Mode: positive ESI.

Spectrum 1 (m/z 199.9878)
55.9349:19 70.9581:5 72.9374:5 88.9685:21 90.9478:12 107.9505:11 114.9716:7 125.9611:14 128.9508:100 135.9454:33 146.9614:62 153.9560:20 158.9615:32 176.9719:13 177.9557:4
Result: Likely inorganic or metal-containing ion. Elutes at 623 s.

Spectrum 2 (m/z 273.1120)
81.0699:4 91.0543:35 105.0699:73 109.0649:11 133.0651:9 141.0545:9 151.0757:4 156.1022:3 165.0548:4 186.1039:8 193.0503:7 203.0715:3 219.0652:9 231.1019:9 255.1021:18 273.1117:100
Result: Ion C16H17O4+, likely [M+H]+ of C16H16O4; structure open. Likely class: Linear 1,3-diarylpropanoids. Elutes at 624 s.
Structure candidates for C16H16O4 [M+H]+, most likely first: 2',6'-dihydroxy-4'-methoxydihydrochalcone, COc1cc(O)c(C(=O)CCc2ccccc2)c(O)c1, p=30%; something else, p=70%
Peaks: 273.1117 precursor; 255.1021 C16H15O3+ (H2O lost); 231.1019 C14H15O3+ (C2H2O lost); 219.0652 C12H11O4+ (C4H6 lost); 193.0503 C10H9O4+ (C6H8 lost); 186.1039 C13H14O+•; 165.0548 C9H9O3+; 151.0757 C9H11O2+; 141.0545 C7H9O3+; 133.0651 C9H9O+; 109.0649 C7H9O+; 105.0699 C8H9+; 91.0543 C7H7+; 81.0699 C6H9+

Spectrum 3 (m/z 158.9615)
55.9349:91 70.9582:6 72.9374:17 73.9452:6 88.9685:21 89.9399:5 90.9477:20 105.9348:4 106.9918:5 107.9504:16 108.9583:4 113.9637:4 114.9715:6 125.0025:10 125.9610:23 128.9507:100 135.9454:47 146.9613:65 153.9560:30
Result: Likely inorganic or metal-containing ion. Elutes at 635 s.

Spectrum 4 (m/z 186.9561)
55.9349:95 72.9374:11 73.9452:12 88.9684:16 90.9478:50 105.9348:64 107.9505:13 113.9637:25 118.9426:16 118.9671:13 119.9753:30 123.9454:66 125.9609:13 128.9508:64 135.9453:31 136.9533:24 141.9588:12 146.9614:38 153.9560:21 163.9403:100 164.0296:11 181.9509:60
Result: Likely inorganic or metal-containing ion. Elutes at 637 s.

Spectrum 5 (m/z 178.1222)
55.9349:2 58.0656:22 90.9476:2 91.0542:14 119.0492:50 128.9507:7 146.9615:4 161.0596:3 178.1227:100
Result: [M]+ of C11H16NO, probably trimethyl(phenacyl)azanium, C[N+](C)(C)CC(=O)c1ccccc1. A better scan would help confirm this. Elutes at 647 s.
Structure candidates for C11H16NO [M]+, most likely first: trimethyl(phenacyl)azanium, C[N+](C)(C)CC(=O)c1ccccc1, p=72%; something else, p=28%
Peaks: 178.1227 precursor; 119.0492 C8H7O+ from *CC(=O)c1ccccc1; 91.0542 C7H7+ (C4H9NO lost); 58.0656 C3H8N+ dimethyliminium

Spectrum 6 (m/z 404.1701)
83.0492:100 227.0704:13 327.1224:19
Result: Ion C21H26NO7+, likely [M+NH4]+ of C21H22O7; structure open. Likely class: Coumarins and derivatives. Elutes at 648 s.
Structure candidates for C21H22O7 [M+NH4]+, most likely first: CC=C(C)C(=O)OC1C(OC(C)=O)c2c(ccc3ccc(=O)oc23)OC1(C)C, p=30%; Samidin, CC(=O)OC1c2c(ccc3ccc(=O)oc23)OC(C)(C)C1OC(=O)C=C(C)C, p=25%; something else, p=45%
Peaks: 327.1224 C19H19O5+ (C2H7NO2 lost); 227.0704 C14H11O3+; 83.0492 C5H7O+

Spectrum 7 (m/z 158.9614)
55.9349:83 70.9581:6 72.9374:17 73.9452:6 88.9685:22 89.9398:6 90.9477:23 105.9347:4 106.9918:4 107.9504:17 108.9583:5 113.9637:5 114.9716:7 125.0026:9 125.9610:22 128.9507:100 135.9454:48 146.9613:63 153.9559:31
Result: Likely inorganic or metal-containing ion. Elutes at 667 s.

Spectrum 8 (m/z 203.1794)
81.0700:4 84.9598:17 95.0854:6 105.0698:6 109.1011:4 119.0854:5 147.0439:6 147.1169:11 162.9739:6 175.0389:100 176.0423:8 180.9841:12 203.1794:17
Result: Ion formula C15H23+; adduct and structure open. A better scan would help confirm this. Much of the strong signal is not assigned to this ion. Elutes at 671 s.

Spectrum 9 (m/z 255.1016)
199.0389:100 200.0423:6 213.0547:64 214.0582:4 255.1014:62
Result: Likely 3-(alpha,alpha-dimethylallyl)psoralen, C=CC(C)(C)c1cc2cc3ccoc3cc2oc1=O or a close isomer (C16H14O3, [M+H]+). Likely class: Coumarins and derivatives. Elutes at 672 s.
Structure candidates for C16H14O3 [M+H]+, most likely first: 3-(alpha,alpha-dimethylallyl)psoralen, C=CC(C)(C)c1cc2cc3ccoc3cc2oc1=O, p=49%; something else, p=51%
Peaks: 255.1014 precursor; 213.0547 C13H9O3+ (C3H6 lost); 199.0389 C12H7O3+ (C4H8 lost)

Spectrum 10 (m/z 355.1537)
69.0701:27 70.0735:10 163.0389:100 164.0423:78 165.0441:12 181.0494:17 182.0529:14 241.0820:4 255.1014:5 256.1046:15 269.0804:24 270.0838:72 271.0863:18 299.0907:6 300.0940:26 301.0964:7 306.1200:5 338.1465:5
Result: Ion C21H23O5+, likely [M+H]+ of C21H22O5; structure open. Much of the strong signal is not assigned to this ion. Elutes at 687 s.

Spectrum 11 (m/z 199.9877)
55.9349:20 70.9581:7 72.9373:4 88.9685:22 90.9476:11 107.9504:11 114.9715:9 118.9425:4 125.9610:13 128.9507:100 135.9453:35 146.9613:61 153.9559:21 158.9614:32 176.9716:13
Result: Likely inorganic or metal-containing ion. Elutes at 691 s.

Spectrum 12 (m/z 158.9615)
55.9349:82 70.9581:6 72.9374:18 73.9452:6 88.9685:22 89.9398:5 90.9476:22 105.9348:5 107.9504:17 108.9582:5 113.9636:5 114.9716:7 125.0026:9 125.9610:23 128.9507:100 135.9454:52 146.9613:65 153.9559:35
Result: Likely inorganic or metal-containing ion. Elutes at 692 s.

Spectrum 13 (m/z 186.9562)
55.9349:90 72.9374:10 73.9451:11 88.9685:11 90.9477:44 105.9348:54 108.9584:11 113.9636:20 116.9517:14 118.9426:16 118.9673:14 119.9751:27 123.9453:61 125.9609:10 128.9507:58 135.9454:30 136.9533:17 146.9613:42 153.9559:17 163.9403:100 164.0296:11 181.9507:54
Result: Likely inorganic or metal-containing ion. Elutes at 693 s.

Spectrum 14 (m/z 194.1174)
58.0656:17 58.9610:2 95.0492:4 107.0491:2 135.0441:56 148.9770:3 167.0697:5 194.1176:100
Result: Tentatively (4-carboxyphenyl)methyl-trimethylazanium, C[N+](C)(C)Cc1ccc(C(=O)O)cc1 (C11H16NO2, [M]+). Elutes at 702 s.
Structure candidates for C11H16NO2 [M]+, most likely first: (4-carboxyphenyl)methyl-trimethylazanium, C[N+](C)(C)Cc1ccc(C(=O)O)cc1, p=56%; (3-carboxyphenyl)methyl-trimethylazanium, C[N+](C)(C)Cc1cccc(C(=O)O)c1, p=6%; something else, p=38%
Peaks: 194.1176 precursor; 135.0441 C8H7O2+ (C3H9N lost); 107.0491 C7H7O+ (C4H9NO lost); 95.0492 C6H7O+ (C5H9NO lost); 58.0656 C3H8N+

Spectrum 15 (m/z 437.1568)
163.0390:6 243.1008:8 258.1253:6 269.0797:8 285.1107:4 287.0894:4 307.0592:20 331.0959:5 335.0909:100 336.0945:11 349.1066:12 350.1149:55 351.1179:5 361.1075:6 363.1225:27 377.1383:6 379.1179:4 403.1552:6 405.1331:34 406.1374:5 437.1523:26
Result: Candidate ion formulas, none certain: C25H25O7+, score 0.50; C23H26NaO7+, score 0.33; C17H29N2O9S+, score 0.16. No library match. Elutes at 710 s.

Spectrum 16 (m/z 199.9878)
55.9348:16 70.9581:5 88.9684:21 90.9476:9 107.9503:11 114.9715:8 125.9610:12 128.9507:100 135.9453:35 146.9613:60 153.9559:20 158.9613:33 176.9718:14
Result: Likely inorganic or metal-containing ion. Elutes at 713 s.

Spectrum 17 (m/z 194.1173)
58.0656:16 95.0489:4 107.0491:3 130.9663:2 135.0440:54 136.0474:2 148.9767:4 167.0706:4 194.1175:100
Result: Tentatively (4-carboxyphenyl)methyl-trimethylazanium, C[N+](C)(C)Cc1ccc(C(=O)O)cc1 (C11H16NO2, [M]+). Elutes at 713 s.
Structure candidates for C11H16NO2 [M]+, most likely first: (4-carboxyphenyl)methyl-trimethylazanium, C[N+](C)(C)Cc1ccc(C(=O)O)cc1, p=55%; (3-carboxyphenyl)methyl-trimethylazanium, C[N+](C)(C)Cc1cccc(C(=O)O)c1, p=6%; something else, p=39%
Peaks: 194.1175 precursor; 135.0440 C8H7O2+ (C3H9N lost); 107.0491 C7H7O+ (C4H9NO lost); 95.0489 C6H7O+ (C5H9NO lost); 58.0656 C3H8N+

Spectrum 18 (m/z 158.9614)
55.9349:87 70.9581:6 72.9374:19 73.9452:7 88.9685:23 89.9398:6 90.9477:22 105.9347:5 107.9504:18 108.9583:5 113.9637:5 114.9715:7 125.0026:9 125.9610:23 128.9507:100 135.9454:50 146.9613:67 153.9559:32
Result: Likely inorganic or metal-containing ion. Elutes at 714 s.

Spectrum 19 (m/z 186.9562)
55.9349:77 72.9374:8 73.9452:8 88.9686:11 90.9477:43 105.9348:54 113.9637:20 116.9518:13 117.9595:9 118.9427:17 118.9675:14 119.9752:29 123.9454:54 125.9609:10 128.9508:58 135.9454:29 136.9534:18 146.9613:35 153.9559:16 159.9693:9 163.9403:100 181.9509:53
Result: Likely inorganic or metal-containing ion. Elutes at 715 s.

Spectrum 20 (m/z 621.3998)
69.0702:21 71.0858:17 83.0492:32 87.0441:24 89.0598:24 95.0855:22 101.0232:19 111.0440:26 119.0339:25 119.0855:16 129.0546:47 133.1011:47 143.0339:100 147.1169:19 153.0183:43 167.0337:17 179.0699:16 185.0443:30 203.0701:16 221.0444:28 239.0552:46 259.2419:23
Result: Ion formula probably C35H57O9+. A better scan would help confirm this. Elutes at 716 s.
Peaks: 259.2419 C19H31+; 239.0552 C11H11O6+; 221.0444 C11H9O5+; 203.0701 C12H11O3+; 185.0443 C8H9O5+; 179.0699 C10H11O3+; 167.0337 C8H7O4+; 153.0183 C7H5O4+; 147.1169 C11H15+; 143.0339 C6H7O4+; 133.1011 C10H13+; 129.0546 C6H9O3+; 119.0855 C9H11+; 119.0339 C4H7O4+; 111.0440 C6H7O2+; 101.0232 C4H5O3+; 95.0855 C7H11+; 87.0441 C4H7O2+; 83.0492 C5H7O+; 71.0858 C5H11+; 69.0702 C5H9+

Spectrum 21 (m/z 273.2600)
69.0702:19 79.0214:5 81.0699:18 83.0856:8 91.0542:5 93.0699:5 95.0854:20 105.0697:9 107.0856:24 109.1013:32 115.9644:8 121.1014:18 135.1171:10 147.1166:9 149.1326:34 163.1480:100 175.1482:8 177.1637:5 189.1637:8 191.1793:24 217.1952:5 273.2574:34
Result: Low-mass fragments fit 69.0702 C5H9+. Formula: undetermined. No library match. Elutes at 718 s.

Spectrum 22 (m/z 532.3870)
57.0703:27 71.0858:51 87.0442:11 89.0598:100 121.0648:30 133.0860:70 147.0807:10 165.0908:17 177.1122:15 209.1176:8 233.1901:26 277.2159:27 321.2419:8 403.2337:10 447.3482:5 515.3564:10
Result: [M+NH4]+ of C28H50O8, probably CC(C)(C)CC(C)(C)c1ccc(OCCOCCOCCOCCOCCOCCOCCO)cc1. Likely class: Benzene and substituted derivatives. Elutes at 724 s.
Structure candidates for C28H50O8 [M+NH4]+, most likely first: CC(C)(C)CC(C)(C)c1ccc(OCCOCCOCCOCCOCCOCCOCCO)cc1, p=76%; something else, p=24%
Peaks: 515.3564 C28H51O8+ (NH3 lost); 403.2337 C20H35O8+ from *c1ccc(OCCOCCOCCOCCOCCOCCOCCO)cc1; 277.2159 C18H29O2+ from *CCOCCOc1ccc(C(C)(C)CC(C)(C)C)cc1; 233.1901 C16H25O+ from *CCOc1ccc(C(C)(C)CC(C)(C)C)cc1; 209.1176 C12H17O3+; 165.0908 C10H13O2+; 147.0807 C10H11O+; 121.0648 C8H9O+; 87.0442 C4H7O2+; 71.0858 C5H11+ from *CC(C)(C)C; 57.0703 C4H9+ from *C(C)(C)C

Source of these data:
Instrument: Q-Exactive plus
Study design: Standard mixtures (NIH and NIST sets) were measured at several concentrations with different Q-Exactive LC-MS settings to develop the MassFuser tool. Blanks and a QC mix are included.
This injection: run type: standard; dose: concentration level 1; material: NIH standard mixture; method: MS1 resolution 17K, TOP8
Title: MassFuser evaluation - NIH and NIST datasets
